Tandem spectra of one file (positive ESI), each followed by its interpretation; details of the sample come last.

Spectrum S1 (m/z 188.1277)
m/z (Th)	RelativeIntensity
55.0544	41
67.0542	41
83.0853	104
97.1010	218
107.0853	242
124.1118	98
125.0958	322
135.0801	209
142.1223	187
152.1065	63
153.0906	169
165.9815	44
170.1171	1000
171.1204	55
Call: [M+H]+ of C9H17NO3; best candidate, uncertain: 9-amino-9-oxononanoic acid, NC(=O)CCCCCCCC(=O)O. Likely class: Fatty Acyls. (p = 0.52). Elutes at 164 s.
Possible structures for C9H17NO3 [M+H]+ (probability): 9-amino-9-oxononanoic acid, NC(=O)CCCCCCCC(=O)O: 0.52; 8-amino-7-oxononanoic acid, CC(N)C(=O)CCCCCC(=O)O: 0.07; 8-amino-2-methyl-8-oxooctanoic acid, CC(CCCCCC(N)=O)C(=O)O: 0.05; other: 0.36
Peaks: 55.0544 C4H7+; 67.0542 C5H7+; 83.0853 C6H11+; 97.1010 C7H13+; 107.0853 C8H11+; 124.1118 C8H14N+; 125.0958 C8H13O+; 135.0801 C9H11O+; 142.1223 C8H16NO+; 152.1065 C9H14NO+; 153.0906 C9H13O2+; 170.1171 C9H16NO2+

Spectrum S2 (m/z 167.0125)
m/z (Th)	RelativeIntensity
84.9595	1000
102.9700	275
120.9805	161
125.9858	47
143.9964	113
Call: Reads as inorganic or metal-containing ion. (p = 0.80). Elutes at 165 s.

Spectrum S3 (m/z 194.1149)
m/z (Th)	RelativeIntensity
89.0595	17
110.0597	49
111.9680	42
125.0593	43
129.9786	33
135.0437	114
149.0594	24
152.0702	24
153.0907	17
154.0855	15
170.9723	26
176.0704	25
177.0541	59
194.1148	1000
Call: Ion formula C9H17NNaO2+; adduct and structure open. This ion alone may not settle the call. Elutes at 165 s.

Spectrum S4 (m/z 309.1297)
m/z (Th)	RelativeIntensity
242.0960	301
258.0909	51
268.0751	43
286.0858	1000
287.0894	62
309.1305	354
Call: Tentative composition C14H22NaO6+. This ion alone may not settle the call. Much of the strong signal is not assigned to this ion. Elutes at 166 s.

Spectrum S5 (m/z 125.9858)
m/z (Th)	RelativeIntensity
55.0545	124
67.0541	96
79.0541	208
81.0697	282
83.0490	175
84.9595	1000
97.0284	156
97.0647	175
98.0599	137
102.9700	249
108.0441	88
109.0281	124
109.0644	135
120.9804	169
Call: Not annotated. Elutes at 169 s.

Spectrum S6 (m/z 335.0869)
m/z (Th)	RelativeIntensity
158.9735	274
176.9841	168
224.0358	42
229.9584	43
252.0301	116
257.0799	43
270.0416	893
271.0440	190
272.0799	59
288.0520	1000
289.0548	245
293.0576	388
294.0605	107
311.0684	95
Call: Reads as calcium adduct ion (CaC11H21NO8+). (p = 0.54). Elutes at 169 s.

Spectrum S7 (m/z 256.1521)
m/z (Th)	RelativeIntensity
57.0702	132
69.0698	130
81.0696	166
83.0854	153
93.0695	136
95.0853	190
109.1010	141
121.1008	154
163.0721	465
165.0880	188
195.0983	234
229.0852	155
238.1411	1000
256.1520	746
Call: Precursor loses H2O to 238.1411, C3H9NO2 to 165.0880. Small ions: 121.1008 C9H13+, 93.0695 C7H9+, 83.0854 C6H11+, 81.0696 C6H9+, 69.0698 C5H9+, 57.0702 C4H9+. Elutes at 171 s.

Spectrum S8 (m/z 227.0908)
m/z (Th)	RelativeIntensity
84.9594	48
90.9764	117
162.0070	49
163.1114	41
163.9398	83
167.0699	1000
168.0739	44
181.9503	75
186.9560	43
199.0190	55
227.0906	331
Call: Ion C11H15O5+, likely [M+H]+ of C11H14O5; structure open. This scan alone may not settle the call. (p = 0.90). Elutes at 171 s.
Possible structures for C11H14O5 [M+H]+ (probability): pyrenocine B, COc1cc(=O)oc(C)c1C(=O)CC(C)O: 0.24; Cc1c(O)c2c(oc1=O)C(C)(O)C(C)OC2: 0.03; other: 0.73
Peaks: 167.0699 C9H11O3+; 227.0906 C11H15O5+ (precursor)

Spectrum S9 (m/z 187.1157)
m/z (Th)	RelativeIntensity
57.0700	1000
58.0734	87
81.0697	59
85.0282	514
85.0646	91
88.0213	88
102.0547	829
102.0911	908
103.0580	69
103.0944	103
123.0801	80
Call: Tentative composition C9H16NO3+. The selected precursor is its M+1 isotope peak. (p = 0.89). Elutes at 172 s.

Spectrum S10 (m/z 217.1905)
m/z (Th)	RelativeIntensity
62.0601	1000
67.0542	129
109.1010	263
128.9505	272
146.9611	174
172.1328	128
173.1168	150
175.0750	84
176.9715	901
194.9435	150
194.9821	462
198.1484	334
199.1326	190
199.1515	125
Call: Precursor loses C2H7N to 172.1328. Small ions: 172.1328 C9H18NO2+, 62.0601 C2H8NO+. Elutes at 174 s.

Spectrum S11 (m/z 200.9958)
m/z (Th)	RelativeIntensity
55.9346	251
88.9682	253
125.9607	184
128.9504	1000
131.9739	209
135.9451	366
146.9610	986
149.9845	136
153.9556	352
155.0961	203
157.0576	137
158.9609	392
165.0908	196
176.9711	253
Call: Reads as inorganic or metal-containing ion. (p = 0.80). Elutes at 175 s.

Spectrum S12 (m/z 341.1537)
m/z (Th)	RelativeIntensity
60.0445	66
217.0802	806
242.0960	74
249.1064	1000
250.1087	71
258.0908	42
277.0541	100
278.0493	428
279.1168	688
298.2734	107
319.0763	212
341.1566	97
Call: Tentatively COCN(CO)c1nc(NCO)nc(N(COC)COC)n1 or a related isomer (C11H22N6O5, [M+Na]+). This ion alone may not settle the call. (p = 0.51). Elutes at 176 s.
Peaks: 60.0445 C2H6NO+; 217.0802 C6H11N5O4+•; 249.1064 C8H14N6NaO2+; 279.1168 C9H16N6NaO3+; 341.1566 C11H22N6NaO5+ (precursor)

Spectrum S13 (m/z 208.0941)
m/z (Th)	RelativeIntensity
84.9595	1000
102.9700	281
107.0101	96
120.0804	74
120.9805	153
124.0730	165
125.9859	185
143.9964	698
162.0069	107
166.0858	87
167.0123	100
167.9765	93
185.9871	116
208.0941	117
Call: Tentative composition C9H15NNaO3+. This ion alone may not settle the call. Much of the strong signal is not assigned to this ion. Elutes at 179 s.

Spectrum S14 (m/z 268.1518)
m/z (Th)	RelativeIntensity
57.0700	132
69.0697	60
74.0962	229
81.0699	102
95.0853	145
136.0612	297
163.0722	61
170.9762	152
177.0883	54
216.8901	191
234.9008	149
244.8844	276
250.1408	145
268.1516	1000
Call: Precursor loses H2O to 250.1408, C3H9NO2 to 177.0883. Small ions: 136.0612 C5H6N5+, 95.0853 C7H11+, 81.0699 C6H9+, 74.0962 C4H12N+, 69.0697 C5H9+, 57.0700 C4H9+. Elutes at 179 s.

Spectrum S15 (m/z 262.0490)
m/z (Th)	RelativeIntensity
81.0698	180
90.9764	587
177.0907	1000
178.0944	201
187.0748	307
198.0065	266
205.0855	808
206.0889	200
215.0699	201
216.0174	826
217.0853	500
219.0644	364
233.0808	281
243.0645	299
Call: Reads as calcium adduct ion (CaC7H15N4O2Cl+). (p = 0.64). Elutes at 180 s.

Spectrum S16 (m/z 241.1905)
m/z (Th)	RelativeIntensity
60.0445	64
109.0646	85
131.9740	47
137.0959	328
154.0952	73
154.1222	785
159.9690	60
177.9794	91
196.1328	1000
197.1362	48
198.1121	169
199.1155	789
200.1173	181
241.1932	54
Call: Ion C13H25N2O2+, likely [M+NH4]+ of C13H21NO2; structure open. (p = 0.74). Elutes at 180 s.
Peaks: 60.0445 C2H6NO+; 109.0646 C7H9O+; 137.0959 C9H13O+; 154.1222 C9H16NO+; 196.1328 C11H18NO2+; 241.1932 C13H25N2O2+ (precursor)

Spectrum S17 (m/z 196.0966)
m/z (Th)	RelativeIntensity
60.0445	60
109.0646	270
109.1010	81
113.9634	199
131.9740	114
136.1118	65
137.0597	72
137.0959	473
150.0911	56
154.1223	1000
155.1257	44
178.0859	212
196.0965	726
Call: Tentative composition C10H14NO3+. Elutes at 182 s.

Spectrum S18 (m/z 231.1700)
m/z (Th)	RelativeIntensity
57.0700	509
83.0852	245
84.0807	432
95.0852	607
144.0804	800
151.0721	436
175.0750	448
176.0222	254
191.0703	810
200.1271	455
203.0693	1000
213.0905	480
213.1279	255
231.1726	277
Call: Tentative composition C11H23N2O3+. This scan alone may not settle the call. Elutes at 184 s.

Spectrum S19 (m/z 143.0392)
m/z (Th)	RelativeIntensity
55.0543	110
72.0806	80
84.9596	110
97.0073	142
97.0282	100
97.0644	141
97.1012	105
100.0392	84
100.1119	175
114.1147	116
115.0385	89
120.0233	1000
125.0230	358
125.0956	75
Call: Small ions: 97.0644 C6H9O+. Elutes at 185 s.

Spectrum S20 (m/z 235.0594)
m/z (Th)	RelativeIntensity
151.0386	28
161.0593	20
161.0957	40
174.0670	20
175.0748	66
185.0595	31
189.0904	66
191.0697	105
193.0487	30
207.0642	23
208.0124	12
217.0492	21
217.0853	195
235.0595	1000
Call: Ion formula C12H11O5+; adduct and structure open. This scan alone may not settle the call. Elutes at 186 s.

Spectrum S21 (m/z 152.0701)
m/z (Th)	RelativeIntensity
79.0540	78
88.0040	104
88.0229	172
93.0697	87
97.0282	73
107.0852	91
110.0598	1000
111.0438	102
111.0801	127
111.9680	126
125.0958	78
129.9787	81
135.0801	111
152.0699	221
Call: Ion C8H10NO2+, likely [M+H]+ of C8H9NO2; structure open. (p = 0.87). Elutes at 187 s.
Possible structures for C8H9NO2 [M+H]+ (probability): Acetaminophen, CC(=O)Nc1ccc(O)cc1: 0.22; 3-Acetamidophenol, CC(=O)Nc1cccc(O)c1: 0.08; other: 0.70
Peaks: 79.0540 C6H7+; 93.0697 C7H9+; 97.0282 C5H5O2+; 110.0598 C6H8NO+; 111.0438 C6H7O2+; 152.0699 C8H10NO2+ (precursor)

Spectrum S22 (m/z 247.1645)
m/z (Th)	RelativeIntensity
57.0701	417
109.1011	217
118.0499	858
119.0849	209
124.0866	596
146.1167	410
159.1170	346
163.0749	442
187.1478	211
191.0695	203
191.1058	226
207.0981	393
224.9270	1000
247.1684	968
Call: Tentative composition C11H23N2O4+. This ion alone may not settle the call. Elutes at 189 s.

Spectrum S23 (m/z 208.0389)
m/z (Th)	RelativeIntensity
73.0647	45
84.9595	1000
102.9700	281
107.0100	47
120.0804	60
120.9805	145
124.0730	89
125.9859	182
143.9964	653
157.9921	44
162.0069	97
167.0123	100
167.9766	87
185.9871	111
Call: Reads as calcium adduct ion (CaC7H10N3O2+). (p = 0.63). Elutes at 189 s.

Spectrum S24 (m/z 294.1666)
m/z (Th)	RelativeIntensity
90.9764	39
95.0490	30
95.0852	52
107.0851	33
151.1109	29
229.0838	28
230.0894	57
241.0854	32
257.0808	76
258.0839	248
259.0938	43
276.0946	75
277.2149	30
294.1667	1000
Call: Tentative composition C14H25NNaO4+. This ion alone may not settle the call. Elutes at 190 s.

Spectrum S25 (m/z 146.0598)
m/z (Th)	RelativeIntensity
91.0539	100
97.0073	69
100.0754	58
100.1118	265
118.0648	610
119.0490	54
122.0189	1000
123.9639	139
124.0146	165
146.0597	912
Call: Tentative composition C9H8NO+. Much of the strong signal is not assigned to this ion. Elutes at 190 s.

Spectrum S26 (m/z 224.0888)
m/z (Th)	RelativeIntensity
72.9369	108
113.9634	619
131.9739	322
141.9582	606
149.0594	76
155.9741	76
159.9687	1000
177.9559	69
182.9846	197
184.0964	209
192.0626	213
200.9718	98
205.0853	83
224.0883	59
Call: Tentative composition C9H15NNaO4+. This scan alone may not settle the call. Much of the strong signal is not assigned to this ion. Elutes at 191 s.

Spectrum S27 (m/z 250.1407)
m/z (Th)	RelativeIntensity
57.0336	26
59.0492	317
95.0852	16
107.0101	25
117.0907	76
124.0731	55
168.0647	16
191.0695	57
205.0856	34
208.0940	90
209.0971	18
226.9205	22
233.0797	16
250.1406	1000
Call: Ion C12H21NNaO3+, likely [M+Na]+ of C12H21NO3; structure open. This ion alone may not settle the call. (p = 0.75). Elutes at 191 s.
Peaks: 57.0336 C3H5O+; 59.0492 C3H7O+; 95.0852 C7H11+; 107.0101 C4H4NaO2+; 117.0907 C6H13O2+; 124.0731 C5H11NNaO+; 208.0940 C9H15NNaO3+; 250.1406 C12H21NNaO3+ (precursor)

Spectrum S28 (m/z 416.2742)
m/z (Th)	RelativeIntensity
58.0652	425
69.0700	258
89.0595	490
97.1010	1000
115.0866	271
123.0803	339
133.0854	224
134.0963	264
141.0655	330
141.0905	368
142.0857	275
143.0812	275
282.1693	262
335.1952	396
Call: Small ions: 143.0812 C6H11N2O2+, 142.0857 C7H12NO2+, 141.0905 C8H13O2+, 141.0655 C6H9N2O2+, 134.0963 C9H12N+, 133.0854 C6H13O3+, 123.0803 C8H11O+, 115.0866 C5H11N2O+, 97.1010 C7H13+, 89.0595 C4H9O2+, 69.0700 C5H9+, 58.0652 C3H8N+. Formula candidates: C20H38N3O6+ (89% of fragment height). Elutes at 191 s.

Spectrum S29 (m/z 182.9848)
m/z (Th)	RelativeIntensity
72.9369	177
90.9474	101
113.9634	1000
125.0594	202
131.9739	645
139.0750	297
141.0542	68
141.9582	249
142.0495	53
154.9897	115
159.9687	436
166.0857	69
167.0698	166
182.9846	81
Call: Reads as iron adduct ion (FeC5H7N2O2+). (p = 0.94). Elutes at 192 s.

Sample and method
MS platform: Q Exactive
Sample metadata: method: C18 reverse phase, positive ESI, Q Exactive; material: altertoxin II; extract: ethyl acetate; run type: standard
Dataset: Chemical and Genetic Fungal Diversity
Tags: LCMS, ALTERNARIA
